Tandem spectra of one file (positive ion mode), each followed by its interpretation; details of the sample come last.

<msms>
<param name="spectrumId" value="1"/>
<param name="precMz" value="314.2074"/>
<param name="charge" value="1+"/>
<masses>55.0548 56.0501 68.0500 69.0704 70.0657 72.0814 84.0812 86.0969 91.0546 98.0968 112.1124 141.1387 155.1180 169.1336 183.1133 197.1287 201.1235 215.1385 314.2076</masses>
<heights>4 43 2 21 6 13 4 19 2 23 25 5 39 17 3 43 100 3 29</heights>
<annotation>"C4H7+" "C3H6N+" "" "C5H9+" "C4H8N+" "C4H10N+" "" "C5H12N+" "" "C6H12N+" "C7H14N+" "C8H17N2+" "C8H15N2O+" "C9H17N2O+" "" "C10H17N2O2+" "C9H17N2O3+" "" "C15H28N3O4+ (precursor)"</annotation>
</msms>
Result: C15H28N3O4+; most likely C15H27N3O4 as [M+H]+. No structure assigned. Likely class: Carboxylic acids and derivatives. Observed at 0.8 min. Collision energy 57.

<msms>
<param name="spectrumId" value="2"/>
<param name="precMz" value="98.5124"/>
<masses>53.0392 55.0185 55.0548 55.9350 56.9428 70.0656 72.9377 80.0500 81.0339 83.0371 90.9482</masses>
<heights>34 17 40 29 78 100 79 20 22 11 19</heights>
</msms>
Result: Unknown. The spectrum may be mixed. Observed at 0.8 min. Collision energy 57.

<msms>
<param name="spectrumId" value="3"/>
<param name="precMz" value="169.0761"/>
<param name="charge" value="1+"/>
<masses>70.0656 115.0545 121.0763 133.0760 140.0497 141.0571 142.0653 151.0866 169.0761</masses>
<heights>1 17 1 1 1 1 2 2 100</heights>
<annotation>"" "C9H7+" "" "" "" "" "C10H8N+" "" "C11H9N2+ (precursor)"</annotation>
</msms>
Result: [M+H]+ of C11H8N2; a weak lead is Norharman, c1ccc2c(c1)[nH]c1cnccc12 or something close to it. Likely class: Indoles and derivatives. Observed at 0.8 min. Collision energy 57.
Candidates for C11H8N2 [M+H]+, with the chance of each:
- Norharman, c1ccc2c(c1)[nH]c1cnccc12: 38%
- 5-Carboline, c1ccc2c(c1)[nH]c1ccncc12: 4%
- none of these: 58%

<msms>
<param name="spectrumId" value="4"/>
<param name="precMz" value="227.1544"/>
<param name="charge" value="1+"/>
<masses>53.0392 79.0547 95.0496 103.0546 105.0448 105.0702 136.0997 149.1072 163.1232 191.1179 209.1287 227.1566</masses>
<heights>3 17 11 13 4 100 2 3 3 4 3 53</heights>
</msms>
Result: Small ions: 105.0702 C8H9+, 103.0546 C8H7+, 79.0547 C6H7+. Observed at 0.8 min. Collision energy 57.

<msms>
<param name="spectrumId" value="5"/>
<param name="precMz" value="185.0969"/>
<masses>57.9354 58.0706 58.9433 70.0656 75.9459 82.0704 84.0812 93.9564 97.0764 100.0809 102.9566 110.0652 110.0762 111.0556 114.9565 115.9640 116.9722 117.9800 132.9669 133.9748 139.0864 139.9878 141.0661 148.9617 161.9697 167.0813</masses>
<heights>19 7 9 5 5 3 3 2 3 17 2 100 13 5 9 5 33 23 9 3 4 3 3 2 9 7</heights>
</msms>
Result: Mass differences fit C2H5NO2 to 110.0652. The spectrum may be mixed. Observed at 0.8 min. Collision energy 57.

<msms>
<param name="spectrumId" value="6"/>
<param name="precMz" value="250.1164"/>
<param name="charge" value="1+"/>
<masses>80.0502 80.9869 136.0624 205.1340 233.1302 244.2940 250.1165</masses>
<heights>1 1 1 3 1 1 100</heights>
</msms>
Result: Composition C10H17N3NaO3+; not identified further. This ion alone may not settle the call. Observed at 0.8 min. Collision energy 57.

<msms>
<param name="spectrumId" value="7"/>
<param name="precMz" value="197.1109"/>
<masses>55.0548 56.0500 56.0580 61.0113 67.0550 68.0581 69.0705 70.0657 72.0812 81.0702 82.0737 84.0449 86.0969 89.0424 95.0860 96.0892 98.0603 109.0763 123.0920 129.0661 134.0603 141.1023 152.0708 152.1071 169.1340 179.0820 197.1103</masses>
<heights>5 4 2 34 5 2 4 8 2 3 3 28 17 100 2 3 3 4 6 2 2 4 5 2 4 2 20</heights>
<annotation>"C4H7+" "C3H6N+" "" "C2H5S+" "C5H7+" "" "" "C4H8N+" "" "" "" "" "C5H12N+" "C4H9S+" "" "" "" "" "C7H11N2+" "" "" "" "" "" "" "" "C10H17N2S+ (precursor)"</annotation>
</msms>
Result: Ion formula probably C10H17N2S+. The spectrum may be mixed. Observed at 0.9 min. Collision energy 57.

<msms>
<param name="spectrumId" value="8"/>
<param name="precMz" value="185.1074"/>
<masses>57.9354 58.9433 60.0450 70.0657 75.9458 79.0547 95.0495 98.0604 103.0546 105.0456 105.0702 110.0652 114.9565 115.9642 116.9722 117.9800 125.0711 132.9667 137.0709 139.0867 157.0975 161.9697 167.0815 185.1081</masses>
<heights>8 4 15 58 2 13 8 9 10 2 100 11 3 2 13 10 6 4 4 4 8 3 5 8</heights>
<annotation>"" "" "" "C4H8N+" "" "C6H7+" "" "" "C8H7+" "" "C8H9+" "" "" "" "" "" "" "" "" "" "" "" "" "C12H13N2+ (precursor)"</annotation>
</msms>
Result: [M]+ of C12H13N2; a weak lead is 1-[(3-methylphenyl)methyl]pyrazin-1-ium, Cc1cccc(C[n+]2ccncc2)c1 or something close to it. The spectrum may be mixed. Observed at 0.9 min. Collision energy 57.
Candidates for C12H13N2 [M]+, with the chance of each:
- 1-[(3-methylphenyl)methyl]pyrazin-1-ium, Cc1cccc(C[n+]2ccncc2)c1: 43%
- 1-[(4-methylphenyl)methyl]pyrazin-1-ium, Cc1ccc(C[n+]2ccncc2)cc1: 14%
- 1-[(2-methylphenyl)methyl]pyrazin-1-ium, Cc1ccccc1C[n+]1ccncc1: 7%
- 1-(2-phenylethyl)pyrazin-1-ium, c1ccc(CC[n+]2ccncc2)cc1: 4%
- none of these: 32%

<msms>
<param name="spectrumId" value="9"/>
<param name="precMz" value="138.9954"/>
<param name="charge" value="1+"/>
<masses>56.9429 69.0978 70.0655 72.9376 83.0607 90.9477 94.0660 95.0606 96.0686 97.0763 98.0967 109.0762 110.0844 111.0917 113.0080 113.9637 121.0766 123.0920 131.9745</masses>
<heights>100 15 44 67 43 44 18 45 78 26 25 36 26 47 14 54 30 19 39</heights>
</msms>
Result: Likely inorganic or metal-containing ion. Observed at 0.9 min. Collision energy 57.

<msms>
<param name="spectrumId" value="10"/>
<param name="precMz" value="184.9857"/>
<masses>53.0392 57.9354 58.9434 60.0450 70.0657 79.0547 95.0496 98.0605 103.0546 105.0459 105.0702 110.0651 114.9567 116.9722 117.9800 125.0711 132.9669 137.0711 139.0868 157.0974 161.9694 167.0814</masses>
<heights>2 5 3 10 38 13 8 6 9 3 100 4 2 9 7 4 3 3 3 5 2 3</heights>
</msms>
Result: Likely inorganic or metal-containing ion. This scan alone may not settle the call. The spectrum may be mixed. Observed at 0.9 min. Collision energy 57.

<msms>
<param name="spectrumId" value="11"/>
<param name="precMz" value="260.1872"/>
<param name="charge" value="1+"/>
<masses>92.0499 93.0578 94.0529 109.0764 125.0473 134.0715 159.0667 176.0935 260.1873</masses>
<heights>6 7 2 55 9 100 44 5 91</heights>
<annotation>"C6H6N+" "" "" "C6H9N2+" "" "C7H8N3+" "C8H7N4+" "C8H10N5+" "C14H22N5+ (precursor)"</annotation>
</msms>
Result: C14H22N5+; most likely C14H21N5 as [M+H]+. No structure assigned. Likely class: Pyridines and derivatives. Observed at 0.9 min. Collision energy 57.

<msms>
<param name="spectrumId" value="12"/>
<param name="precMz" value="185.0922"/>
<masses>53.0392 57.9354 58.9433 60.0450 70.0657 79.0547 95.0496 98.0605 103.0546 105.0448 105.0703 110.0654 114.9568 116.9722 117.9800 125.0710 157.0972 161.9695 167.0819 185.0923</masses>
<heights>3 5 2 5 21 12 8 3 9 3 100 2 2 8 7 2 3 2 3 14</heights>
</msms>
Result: Composition C8H13N2O3+; not identified further. The spectrum may be mixed. Observed at 0.9 min. Collision energy 57.

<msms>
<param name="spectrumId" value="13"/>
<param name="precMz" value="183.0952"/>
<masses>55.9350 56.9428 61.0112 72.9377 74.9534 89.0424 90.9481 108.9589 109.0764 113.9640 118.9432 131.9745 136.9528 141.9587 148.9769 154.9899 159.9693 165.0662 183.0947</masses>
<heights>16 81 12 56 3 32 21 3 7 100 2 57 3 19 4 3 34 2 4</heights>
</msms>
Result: Likely inorganic or metal-containing ion. The spectrum may be mixed. Observed at 0.9 min. Collision energy 57.

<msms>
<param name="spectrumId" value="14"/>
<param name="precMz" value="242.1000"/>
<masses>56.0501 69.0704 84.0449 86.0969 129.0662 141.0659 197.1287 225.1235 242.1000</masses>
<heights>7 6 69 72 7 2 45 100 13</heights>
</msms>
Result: Composition C9H17NNaO5+; not identified further. This ion alone may not settle the call. The spectrum may be mixed. Observed at 0.9 min. Collision energy 57.

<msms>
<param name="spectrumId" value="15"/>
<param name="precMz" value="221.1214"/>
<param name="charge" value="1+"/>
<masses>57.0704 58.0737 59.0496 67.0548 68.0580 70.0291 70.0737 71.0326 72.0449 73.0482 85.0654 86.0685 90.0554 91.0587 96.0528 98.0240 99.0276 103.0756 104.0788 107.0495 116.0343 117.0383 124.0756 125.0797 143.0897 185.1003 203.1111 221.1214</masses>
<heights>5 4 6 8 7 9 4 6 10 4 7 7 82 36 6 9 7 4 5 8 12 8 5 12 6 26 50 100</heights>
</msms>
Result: Composition C9H18NO5+; not identified further. What was isolated is the M+1 isotope of that ion. Observed at 1.0 min. Collision energy 57.

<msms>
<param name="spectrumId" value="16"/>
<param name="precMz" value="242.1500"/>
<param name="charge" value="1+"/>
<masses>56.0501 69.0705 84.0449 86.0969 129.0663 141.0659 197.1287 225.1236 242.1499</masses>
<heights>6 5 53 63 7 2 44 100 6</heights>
<annotation>"C3H6N+" "C5H9+" "C4H6NO+" "C5H12N+" "C5H9N2O2+" "" "C10H17N2O2+" "C11H17N2O3+" "C11H20N3O3+ (precursor)"</annotation>
</msms>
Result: [M+H]+ of C11H19N3O3; a weak lead is CC(C)CC1NC(=O)C(CCC(N)=O)NC1=O or something close to it. Likely class: Carboxylic acids and derivatives. Observed at 1.0 min. Collision energy 57.
Candidates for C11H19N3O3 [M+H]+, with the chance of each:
- CC(C)CC1NC(=O)C(CCC(N)=O)NC1=O: 64%
- 3-(5-butan-2-yl-3,6-dioxopiperazin-2-yl)propanamide, CCC(C)C1NC(=O)C(CCC(N)=O)NC1=O (in silico): 3%
- none of these: 33%

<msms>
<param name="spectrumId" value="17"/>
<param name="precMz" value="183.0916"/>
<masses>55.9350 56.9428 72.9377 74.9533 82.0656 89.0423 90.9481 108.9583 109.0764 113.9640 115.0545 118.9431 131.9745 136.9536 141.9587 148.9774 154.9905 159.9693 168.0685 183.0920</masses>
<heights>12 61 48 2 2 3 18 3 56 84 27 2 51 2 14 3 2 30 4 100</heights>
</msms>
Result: Ion formula probably C12H11N2+. Much of the strong signal is not assigned to this ion. The spectrum may be mixed. Observed at 1.0 min. Collision energy 57.

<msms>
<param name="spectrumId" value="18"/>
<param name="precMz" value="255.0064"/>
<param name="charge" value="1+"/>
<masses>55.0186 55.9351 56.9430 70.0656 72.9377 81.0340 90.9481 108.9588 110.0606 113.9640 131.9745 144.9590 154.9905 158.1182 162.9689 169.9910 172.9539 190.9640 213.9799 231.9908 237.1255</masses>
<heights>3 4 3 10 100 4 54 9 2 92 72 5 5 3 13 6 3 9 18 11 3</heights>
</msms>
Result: Likely inorganic or metal-containing ion. Observed at 1.0 min. Collision energy 57.

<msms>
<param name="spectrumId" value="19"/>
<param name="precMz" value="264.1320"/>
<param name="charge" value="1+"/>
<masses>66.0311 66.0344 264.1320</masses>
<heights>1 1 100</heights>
<annotation>"C2H5NNa+" "C4H4N+" "C11H19N3NaO3+ (precursor)"</annotation>
</msms>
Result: [M+Na]+ of C11H19N3O3; a weak lead is CC(C)CC1NC(=O)C(CCC(N)=O)NC1=O or something close to it. Likely class: Carboxylic acids and derivatives. This ion alone may not settle the call. Observed at 1.0 min. Collision energy 57.

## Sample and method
Mass spectrometer: Thermo Q Exactive HF hybrid Orbitrap
Preparation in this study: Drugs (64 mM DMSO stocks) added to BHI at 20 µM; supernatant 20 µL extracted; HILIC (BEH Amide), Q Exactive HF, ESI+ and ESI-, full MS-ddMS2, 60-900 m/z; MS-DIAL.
Material: bacterial growth medium
Run type: medium control
Medium: Brain Heart Infusion
Dose: 20 µM
Treatment: Pinacidilmonohydrate
Study: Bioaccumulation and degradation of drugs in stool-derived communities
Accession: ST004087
